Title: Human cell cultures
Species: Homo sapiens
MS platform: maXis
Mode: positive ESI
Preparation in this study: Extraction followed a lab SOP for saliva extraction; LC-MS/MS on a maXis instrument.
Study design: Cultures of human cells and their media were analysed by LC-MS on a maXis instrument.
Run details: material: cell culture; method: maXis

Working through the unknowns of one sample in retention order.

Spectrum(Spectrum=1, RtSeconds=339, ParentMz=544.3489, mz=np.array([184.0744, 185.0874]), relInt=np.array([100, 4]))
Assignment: Tentatively the lipid LPC 20:4 (C28H50NO7P, [M+H]+). This scan alone may not settle the call.

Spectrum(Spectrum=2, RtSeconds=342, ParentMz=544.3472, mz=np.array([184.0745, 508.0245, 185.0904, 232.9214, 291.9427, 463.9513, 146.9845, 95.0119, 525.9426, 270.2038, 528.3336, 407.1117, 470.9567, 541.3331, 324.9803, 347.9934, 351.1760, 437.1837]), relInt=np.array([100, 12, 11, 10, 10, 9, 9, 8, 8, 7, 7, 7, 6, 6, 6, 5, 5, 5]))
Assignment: Likely the lipid LPC 20:4 (C28H50NO7P, [M+H]+). This scan alone may not settle the call.
Peak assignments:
m/z 95.0119 C5H3O2+
m/z 146.9845 C4H4O4P+

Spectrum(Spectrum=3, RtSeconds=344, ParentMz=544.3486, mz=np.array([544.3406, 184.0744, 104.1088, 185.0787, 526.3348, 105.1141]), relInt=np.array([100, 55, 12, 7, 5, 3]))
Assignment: Likely the lipid LPC 20:4 (C28H50NO7P, [M+H]+).
Peak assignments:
m/z 104.1088 C5H14NO+
m/z 526.3348 C28H49NO6P+ (loss of H2O)
m/z 544.3406 C28H51NO7P+ (precursor)

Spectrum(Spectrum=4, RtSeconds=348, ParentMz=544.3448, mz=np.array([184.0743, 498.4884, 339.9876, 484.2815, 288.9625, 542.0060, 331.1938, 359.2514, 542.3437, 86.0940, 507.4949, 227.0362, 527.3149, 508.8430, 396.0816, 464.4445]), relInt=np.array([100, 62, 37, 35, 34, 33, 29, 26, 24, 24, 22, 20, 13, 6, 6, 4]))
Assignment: Tentative composition C28H51NO7P+. This scan alone may not settle the call.

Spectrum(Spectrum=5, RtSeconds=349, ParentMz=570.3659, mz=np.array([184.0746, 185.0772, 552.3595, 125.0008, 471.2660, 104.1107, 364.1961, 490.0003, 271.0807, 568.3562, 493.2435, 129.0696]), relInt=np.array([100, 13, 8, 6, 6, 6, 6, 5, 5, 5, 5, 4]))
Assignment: Likely formula C30H52NO7P ([M+H]+, ion C30H53NO7P+). Class: Glycerophospholipids. This scan alone may not settle the call.
Peak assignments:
m/z 125.0008 C2H6O4P+
m/z 129.0696 C10H9+
m/z 471.2660 C28H40O4P+ (loss of C2H13NO3)

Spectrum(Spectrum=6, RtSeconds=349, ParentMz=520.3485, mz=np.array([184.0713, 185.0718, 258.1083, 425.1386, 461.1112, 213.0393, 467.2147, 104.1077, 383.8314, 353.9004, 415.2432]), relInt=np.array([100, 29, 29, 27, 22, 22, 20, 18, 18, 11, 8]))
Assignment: Tentative composition C26H51NO7P+.

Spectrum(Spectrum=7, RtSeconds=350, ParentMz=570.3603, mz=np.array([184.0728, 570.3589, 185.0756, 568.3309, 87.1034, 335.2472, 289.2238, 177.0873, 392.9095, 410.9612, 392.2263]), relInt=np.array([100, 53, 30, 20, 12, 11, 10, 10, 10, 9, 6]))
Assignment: Tentative composition C30H53NO7P+.
Peak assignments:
m/z 184.0728 C5H15NO4P+
m/z 570.3589 C30H53NO7P+ (precursor)

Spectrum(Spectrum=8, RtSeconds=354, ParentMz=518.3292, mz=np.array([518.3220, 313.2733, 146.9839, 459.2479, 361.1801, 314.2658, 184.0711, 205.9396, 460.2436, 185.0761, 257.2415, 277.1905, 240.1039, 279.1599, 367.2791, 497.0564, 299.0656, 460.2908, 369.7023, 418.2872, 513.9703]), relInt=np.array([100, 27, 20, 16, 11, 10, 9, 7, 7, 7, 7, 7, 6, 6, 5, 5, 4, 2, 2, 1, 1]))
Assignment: Tentatively the lipid LPC 16:0 (C24H50NO7P, [M+Na]+). This scan alone may not settle the call.
Peak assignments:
m/z 313.2733 C19H37O3+
m/z 361.1801 C15H31NaO6P+
m/z 459.2479 C21H41NaO7P+ (loss of C3H9N)
m/z 460.2436 C20H40NNaO7P+ (loss of C4H10)
m/z 518.3220 C24H50NNaO7P+ (precursor)

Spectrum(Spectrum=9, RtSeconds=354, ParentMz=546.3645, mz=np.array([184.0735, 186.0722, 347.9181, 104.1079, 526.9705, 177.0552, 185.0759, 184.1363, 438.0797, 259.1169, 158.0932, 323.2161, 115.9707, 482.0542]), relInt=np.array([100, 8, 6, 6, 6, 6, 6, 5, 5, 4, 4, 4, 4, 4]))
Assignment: Tentative composition C28H53NO7P+. Class: Glycerophospholipids.
Peak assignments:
m/z 104.1079 C5H14NO+
m/z 177.0552 C10H9O3+
m/z 184.0735 C5H15NO4P+

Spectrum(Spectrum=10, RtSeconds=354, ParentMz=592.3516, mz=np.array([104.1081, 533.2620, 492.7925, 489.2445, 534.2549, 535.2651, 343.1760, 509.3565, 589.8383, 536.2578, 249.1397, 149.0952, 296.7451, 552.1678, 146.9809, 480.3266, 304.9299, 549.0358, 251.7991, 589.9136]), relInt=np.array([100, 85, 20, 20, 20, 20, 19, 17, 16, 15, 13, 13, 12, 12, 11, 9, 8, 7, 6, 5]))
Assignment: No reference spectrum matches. Candidate ion formulas, none certain: C32H50NO9+ (49% of fragment height). Small ions: 104.1081 C5H14NO+. Possible markers: 104.1081 (choline).

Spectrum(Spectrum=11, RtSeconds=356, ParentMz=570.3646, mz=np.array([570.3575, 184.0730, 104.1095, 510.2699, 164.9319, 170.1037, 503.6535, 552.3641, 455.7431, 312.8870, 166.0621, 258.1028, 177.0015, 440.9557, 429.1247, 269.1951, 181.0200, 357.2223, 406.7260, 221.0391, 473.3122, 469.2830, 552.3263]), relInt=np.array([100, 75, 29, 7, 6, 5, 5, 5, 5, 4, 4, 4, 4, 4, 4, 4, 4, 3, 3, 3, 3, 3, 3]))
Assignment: Tentatively the lipid LPC 22:5 (C30H52NO7P, [M+H]+).
Peak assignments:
m/z 166.0621 C5H13NO3P+
m/z 184.0730 C5H15NO4P+
m/z 357.2223 C19H34O4P+
m/z 570.3575 C30H53NO7P+ (precursor)

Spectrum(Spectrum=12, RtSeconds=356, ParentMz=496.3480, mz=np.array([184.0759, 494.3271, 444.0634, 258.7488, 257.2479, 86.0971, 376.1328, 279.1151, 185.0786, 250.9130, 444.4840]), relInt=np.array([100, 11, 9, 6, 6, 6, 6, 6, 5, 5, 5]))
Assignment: Ion formula C24H51NO7P+; adduct and structure open. This scan alone may not settle the call.
Peak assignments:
m/z 86.0971 C5H12N+
m/z 257.2479 C16H33O2+

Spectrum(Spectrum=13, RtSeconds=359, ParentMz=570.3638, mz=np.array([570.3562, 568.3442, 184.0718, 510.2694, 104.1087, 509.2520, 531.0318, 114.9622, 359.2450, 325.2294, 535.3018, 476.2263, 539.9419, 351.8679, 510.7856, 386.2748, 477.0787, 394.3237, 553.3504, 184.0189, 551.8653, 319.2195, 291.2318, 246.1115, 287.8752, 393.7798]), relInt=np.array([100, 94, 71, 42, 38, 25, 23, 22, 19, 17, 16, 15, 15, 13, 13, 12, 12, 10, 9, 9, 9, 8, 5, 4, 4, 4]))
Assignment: Tentative composition C30H53NO7P+. This scan alone may not settle the call.

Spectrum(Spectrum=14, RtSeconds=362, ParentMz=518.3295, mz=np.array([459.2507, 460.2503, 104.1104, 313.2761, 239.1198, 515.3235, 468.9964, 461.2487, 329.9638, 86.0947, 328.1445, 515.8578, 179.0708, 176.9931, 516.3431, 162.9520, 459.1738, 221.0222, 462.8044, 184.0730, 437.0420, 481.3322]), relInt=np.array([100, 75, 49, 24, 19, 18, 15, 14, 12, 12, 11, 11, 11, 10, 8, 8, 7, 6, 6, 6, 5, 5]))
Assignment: Tentatively the lipid LPC 16:0 (C24H50NO7P, [M+Na]+).
Peak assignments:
m/z 176.9931 C3H7NaO5P+
m/z 179.0708 C10H11O3+
m/z 313.2761 C19H37O3+
m/z 459.2507 C21H41NaO7P+ (loss of C3H9N)
m/z 460.2503 C20H40NNaO7P+ (loss of C4H10)
m/z 481.3322 C24H50O7P+ (loss of NNa)

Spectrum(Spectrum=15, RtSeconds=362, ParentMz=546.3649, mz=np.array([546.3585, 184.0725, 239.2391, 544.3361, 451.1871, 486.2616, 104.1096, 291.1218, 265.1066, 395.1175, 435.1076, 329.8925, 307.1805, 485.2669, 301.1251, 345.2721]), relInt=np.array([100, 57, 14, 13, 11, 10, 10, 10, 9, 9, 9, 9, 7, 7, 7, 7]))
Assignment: Ion formula C28H53NO7P+; adduct and structure open. This scan alone may not settle the call.
